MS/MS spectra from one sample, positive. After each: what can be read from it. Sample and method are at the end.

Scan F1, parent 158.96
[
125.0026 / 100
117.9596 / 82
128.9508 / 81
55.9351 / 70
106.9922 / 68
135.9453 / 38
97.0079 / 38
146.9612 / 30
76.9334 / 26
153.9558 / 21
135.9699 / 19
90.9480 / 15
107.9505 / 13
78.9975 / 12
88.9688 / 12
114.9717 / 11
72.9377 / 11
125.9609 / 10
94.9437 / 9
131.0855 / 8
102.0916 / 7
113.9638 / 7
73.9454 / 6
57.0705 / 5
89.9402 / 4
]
Probably not a sample metabolite as such: calcium adduct ion, CaC4H2NO2Na+. Confidence 0.69. Observed at 4.6 min.

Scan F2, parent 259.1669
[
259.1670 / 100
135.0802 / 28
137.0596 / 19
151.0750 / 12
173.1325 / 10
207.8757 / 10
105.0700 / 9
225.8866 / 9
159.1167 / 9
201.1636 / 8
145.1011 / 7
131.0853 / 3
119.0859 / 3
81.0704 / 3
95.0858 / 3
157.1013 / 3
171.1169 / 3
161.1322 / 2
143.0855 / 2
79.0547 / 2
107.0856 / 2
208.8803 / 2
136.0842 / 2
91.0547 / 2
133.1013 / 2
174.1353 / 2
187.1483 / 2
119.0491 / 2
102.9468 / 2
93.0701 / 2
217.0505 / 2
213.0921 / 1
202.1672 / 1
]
By mass alone: 161.1322 C12H17+, 133.1013 C10H13+, 119.0859 C9H11+, 107.0856 C8H11+, 105.0700 C8H9+, 95.0858 C7H11+, 93.0701 C7H9+, 91.0547 C7H7+, 81.0704 C6H9+, 79.0547 C6H7+. Observed at 4.7 min.

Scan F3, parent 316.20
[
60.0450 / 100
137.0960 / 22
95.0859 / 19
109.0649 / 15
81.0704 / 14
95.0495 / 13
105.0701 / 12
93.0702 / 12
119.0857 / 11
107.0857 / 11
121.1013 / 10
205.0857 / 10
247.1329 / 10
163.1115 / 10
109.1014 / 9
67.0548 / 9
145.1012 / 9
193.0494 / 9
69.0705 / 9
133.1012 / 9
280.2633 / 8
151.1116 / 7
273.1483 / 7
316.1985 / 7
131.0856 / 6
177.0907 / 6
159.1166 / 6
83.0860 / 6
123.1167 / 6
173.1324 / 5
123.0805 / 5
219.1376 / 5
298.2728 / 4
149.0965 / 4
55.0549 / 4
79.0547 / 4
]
By mass alone: 173.1324 C13H17+, 159.1166 C12H15+, 145.1012 C11H13+, 133.1012 C10H13+, 131.0856 C10H11+, 123.1167 C9H15+, 123.0805 C8H11O+, 119.0857 C9H11+, 109.1014 C8H13+, 109.0649 C7H9O+, 107.0857 C8H11+, 105.0701 C8H9+, 95.0859 C7H11+, 95.0495 C6H7O+, 93.0702 C7H9+, 83.0860 C6H11+, 81.0704 C6H9+, 69.0705 C5H9+, 67.0548 C5H7+, 60.0450 C2H6NO+. Observed at 4.8 min.

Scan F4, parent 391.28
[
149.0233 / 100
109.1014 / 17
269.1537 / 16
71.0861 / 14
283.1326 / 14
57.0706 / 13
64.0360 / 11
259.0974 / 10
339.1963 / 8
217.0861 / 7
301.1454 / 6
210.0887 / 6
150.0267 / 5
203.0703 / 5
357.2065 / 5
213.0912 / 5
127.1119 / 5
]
By mass alone: 109.1014 C8H13+, 71.0861 C5H11+, 57.0706 C4H9+. Observed at 4.8 min.

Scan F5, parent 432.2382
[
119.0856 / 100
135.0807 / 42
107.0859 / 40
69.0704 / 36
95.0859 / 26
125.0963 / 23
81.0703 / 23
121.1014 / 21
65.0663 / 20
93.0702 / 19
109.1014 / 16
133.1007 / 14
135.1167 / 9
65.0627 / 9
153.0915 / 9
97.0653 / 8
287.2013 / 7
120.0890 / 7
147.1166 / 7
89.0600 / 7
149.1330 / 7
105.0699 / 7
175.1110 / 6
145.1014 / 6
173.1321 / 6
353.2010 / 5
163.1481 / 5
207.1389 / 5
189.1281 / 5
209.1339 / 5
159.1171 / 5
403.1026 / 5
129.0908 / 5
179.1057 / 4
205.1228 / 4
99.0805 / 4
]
By mass alone: 173.1321 C13H17+, 163.1481 C12H19+, 149.1330 C11H17+, 147.1166 C11H15+, 145.1014 C11H13+, 135.1167 C10H15+, 135.0807 C9H11O+, 125.0963 C8H13O+, 119.0856 C9H11+, 109.1014 C8H13+, 107.0859 C8H11+, 105.0699 C8H9+, 97.0653 C6H9O+, 95.0859 C7H11+, 93.0702 C7H9+, 89.0600 C4H9O2+, 81.0703 C6H9+, 69.0704 C5H9+. Observed at 4.9 min.

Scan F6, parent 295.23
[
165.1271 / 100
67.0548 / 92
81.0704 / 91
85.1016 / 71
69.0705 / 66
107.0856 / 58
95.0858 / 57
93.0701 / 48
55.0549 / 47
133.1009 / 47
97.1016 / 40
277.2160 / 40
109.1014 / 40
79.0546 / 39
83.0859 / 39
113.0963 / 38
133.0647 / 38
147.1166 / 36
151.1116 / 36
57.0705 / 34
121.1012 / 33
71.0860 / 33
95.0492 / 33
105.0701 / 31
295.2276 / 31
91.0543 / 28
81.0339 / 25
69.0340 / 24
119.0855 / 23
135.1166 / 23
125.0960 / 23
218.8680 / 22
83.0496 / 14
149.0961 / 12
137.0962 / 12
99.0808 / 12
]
By mass alone: 95.0858 C7H11+, 95.0492 C6H7O+, 93.0701 C7H9+, 91.0543 C7H7+, 85.1016 C6H13+, 83.0859 C6H11+, 83.0496 C5H7O+, 81.0704 C6H9+, 81.0339 C5H5O+, 79.0546 C6H7+, 71.0860 C5H11+, 69.0705 C5H9+, 69.0340 C4H5O+, 67.0548 C5H7+, 57.0705 C4H9+, 55.0549 C4H7+. Observed at 4.9 min.

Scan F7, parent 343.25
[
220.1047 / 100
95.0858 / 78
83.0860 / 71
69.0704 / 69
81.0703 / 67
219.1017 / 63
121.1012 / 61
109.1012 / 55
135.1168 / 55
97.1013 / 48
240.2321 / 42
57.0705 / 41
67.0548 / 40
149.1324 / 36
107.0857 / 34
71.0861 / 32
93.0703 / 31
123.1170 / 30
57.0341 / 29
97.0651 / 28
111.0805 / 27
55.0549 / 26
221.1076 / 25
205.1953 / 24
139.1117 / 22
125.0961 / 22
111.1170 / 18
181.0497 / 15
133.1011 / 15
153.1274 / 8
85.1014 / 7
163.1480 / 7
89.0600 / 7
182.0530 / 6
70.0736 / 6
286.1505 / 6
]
By mass alone: 163.1480 C12H19+, 153.1274 C10H17O+, 149.1324 C11H17+, 139.1117 C9H15O+, 135.1168 C10H15+, 133.1011 C10H13+, 125.0961 C8H13O+, 123.1170 C9H15+, 111.1170 C8H15+, 111.0805 C7H11O+, 109.1012 C8H13+, 107.0857 C8H11+, 97.1013 C7H13+, 97.0651 C6H9O+, 95.0858 C7H11+, 93.0703 C7H9+, 89.0600 C4H9O2+, 85.1014 C6H13+, 83.0860 C6H11+, 81.0703 C6H9+, 71.0861 C5H11+, 69.0704 C5H9+, 67.0548 C5H7+, 57.0705 C4H9+, 57.0341 C3H5O+, 55.0549 C4H7+. Observed at 4.9 min.

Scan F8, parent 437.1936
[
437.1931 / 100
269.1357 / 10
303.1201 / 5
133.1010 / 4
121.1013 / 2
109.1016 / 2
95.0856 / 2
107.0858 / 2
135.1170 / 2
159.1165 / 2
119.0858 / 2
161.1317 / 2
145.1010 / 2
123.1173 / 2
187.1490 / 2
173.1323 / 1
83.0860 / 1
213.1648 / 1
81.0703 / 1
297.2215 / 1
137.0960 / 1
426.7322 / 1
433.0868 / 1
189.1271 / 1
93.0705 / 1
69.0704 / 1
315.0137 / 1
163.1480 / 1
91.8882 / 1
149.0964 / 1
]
By mass alone: 173.1323 C13H17+, 163.1480 C12H19+, 159.1165 C12H15+, 149.0964 C10H13O+, 145.1010 C11H13+, 137.0960 C9H13O+, 135.1170 C10H15+, 133.1010 C10H13+, 123.1173 C9H15+, 119.0858 C9H11+, 109.1016 C8H13+, 107.0858 C8H11+, 95.0856 C7H11+, 93.0705 C7H9+, 83.0860 C6H11+, 81.0703 C6H9+, 69.0704 C5H9+. Observed at 4.9 min.

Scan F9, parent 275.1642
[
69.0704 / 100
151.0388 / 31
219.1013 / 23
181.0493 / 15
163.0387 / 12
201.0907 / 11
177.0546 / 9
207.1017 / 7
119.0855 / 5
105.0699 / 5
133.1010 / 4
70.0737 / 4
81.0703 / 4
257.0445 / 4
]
By mass alone: 119.0855 C9H11+, 69.0704 C5H9+. Observed at 4.9 min.

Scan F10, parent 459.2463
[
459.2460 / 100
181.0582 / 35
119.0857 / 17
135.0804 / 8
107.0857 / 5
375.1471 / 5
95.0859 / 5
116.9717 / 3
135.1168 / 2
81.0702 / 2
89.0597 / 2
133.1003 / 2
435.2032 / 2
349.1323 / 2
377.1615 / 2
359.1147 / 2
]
By mass alone: 135.1168 C10H15+, 135.0804 C9H11O+, 119.0857 C9H11+, 107.0857 C8H11+, 95.0859 C7H11+, 89.0597 C4H9O2+, 81.0702 C6H9+. Observed at 4.9 min.

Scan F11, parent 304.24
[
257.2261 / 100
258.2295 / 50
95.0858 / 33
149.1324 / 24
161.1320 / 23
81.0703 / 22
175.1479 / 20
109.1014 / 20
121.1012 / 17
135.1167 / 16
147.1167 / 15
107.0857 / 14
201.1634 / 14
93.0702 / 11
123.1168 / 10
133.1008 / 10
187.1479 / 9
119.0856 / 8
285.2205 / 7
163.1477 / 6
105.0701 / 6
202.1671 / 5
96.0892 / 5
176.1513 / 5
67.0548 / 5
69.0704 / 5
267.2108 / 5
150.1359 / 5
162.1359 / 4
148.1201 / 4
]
By mass alone: 149.1324 C11H17+, 147.1167 C11H15+, 135.1167 C10H15+, 123.1168 C9H15+, 119.0856 C9H11+, 109.1014 C8H13+, 107.0857 C8H11+, 105.0701 C8H9+, 95.0858 C7H11+, 93.0702 C7H9+, 81.0703 C6H9+. Observed at 4.9 min.

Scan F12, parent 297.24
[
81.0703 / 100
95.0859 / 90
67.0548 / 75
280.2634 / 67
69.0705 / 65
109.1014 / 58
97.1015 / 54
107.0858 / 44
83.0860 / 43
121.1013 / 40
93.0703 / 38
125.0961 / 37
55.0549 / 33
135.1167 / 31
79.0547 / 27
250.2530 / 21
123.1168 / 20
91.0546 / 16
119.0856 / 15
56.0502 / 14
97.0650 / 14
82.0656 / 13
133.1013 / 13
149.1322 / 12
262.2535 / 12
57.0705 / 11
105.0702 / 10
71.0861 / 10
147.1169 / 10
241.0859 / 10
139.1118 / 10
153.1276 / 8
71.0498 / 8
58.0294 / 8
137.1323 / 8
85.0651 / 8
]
By mass alone: 97.1015 C7H13+, 97.0650 C6H9O+, 95.0859 C7H11+, 93.0703 C7H9+, 91.0546 C7H7+, 85.0651 C5H9O+, 83.0860 C6H11+, 82.0656 C5H8N+, 81.0703 C6H9+, 79.0547 C6H7+, 71.0861 C5H11+, 71.0498 C4H7O+, 69.0705 C5H9+, 67.0548 C5H7+, 58.0294 C2H4NO+, 57.0705 C4H9+, 56.0502 C3H6N+, 55.0549 C4H7+. Observed at 4.9 min.

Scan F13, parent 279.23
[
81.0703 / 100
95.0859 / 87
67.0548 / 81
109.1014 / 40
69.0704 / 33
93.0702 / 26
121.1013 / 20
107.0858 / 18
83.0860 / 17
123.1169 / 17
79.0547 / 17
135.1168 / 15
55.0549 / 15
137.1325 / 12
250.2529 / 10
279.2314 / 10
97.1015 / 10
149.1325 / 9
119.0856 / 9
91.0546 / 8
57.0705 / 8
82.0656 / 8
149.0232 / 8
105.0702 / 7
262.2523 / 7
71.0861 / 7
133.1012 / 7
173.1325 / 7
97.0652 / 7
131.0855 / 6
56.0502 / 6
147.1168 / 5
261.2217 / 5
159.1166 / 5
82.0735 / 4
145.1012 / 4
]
By mass alone: 149.1325 C11H17+, 147.1168 C11H15+, 137.1325 C10H17+, 135.1168 C10H15+, 133.1012 C10H13+, 123.1169 C9H15+, 119.0856 C9H11+, 97.1015 C7H13+, 83.0860 C6H11+, 79.0547 C6H7+, 71.0861 C5H11+, 69.0704 C5H9+, 67.0548 C5H7+, 57.0705 C4H9+, 56.0502 C3H6N+, 55.0549 C4H7+. Observed at 5.0 min.

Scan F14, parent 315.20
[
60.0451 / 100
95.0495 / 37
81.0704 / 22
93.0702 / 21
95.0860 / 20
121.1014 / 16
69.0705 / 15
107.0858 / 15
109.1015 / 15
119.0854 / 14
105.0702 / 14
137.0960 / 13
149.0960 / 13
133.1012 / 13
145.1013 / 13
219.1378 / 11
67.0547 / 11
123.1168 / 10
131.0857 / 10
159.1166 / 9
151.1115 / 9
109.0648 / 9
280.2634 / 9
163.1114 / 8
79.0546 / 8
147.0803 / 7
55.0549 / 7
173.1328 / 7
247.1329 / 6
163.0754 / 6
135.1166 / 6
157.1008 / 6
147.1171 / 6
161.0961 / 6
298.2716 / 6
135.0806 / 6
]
By mass alone: 135.1166 C10H15+, 123.1168 C9H15+, 109.1015 C8H13+, 109.0648 C7H9O+, 107.0858 C8H11+, 105.0702 C8H9+, 95.0860 C7H11+, 95.0495 C6H7O+, 93.0702 C7H9+, 81.0704 C6H9+, 79.0546 C6H7+, 69.0705 C5H9+, 67.0547 C5H7+, 60.0451 C2H6NO+, 55.0549 C4H7+. Observed at 5.0 min.

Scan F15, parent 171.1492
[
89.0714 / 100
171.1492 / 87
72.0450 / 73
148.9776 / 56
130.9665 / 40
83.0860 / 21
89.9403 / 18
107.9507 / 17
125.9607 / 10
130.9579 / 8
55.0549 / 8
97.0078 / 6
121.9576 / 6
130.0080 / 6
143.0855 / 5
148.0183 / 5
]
By mass alone: 89.0714 C3H9N2O+, 83.0860 C6H11+, 72.0450 C3H6NO+, 55.0549 C4H7+. Observed at 5.0 min.

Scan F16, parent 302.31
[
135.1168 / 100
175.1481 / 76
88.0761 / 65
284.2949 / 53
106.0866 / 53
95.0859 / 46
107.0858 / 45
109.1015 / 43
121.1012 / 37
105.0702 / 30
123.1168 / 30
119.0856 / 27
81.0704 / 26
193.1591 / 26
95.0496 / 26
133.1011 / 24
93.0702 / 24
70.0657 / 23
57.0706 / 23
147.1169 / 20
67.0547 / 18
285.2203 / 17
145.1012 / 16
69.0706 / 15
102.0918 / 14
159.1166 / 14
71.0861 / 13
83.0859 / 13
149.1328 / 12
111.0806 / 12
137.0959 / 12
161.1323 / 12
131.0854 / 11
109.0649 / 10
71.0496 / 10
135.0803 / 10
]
By mass alone: 102.0918 C5H12NO+, 95.0859 C7H11+, 95.0496 C6H7O+, 93.0702 C7H9+, 88.0761 C4H10NO+, 83.0859 C6H11+, 81.0704 C6H9+, 71.0861 C5H11+, 71.0496 C4H7O+, 70.0657 C4H8N+, 69.0706 C5H9+, 67.0547 C5H7+, 57.0706 C4H9+. Observed at 5.0 min.

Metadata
Organism: Euphorbiaceae
Mass spectrometer: Q-Exactive Plus
Preparation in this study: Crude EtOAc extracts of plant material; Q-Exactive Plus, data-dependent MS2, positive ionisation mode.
Extract: ethyl acetate
Setting: New Caledonia
Material: plant crude extract
Method: Q-Exactive Plus, ddMS2, positive mode
Data set: New Caledonian Euphorbiaceae part1
Keywords: euphorbiaceae, new-caledonia
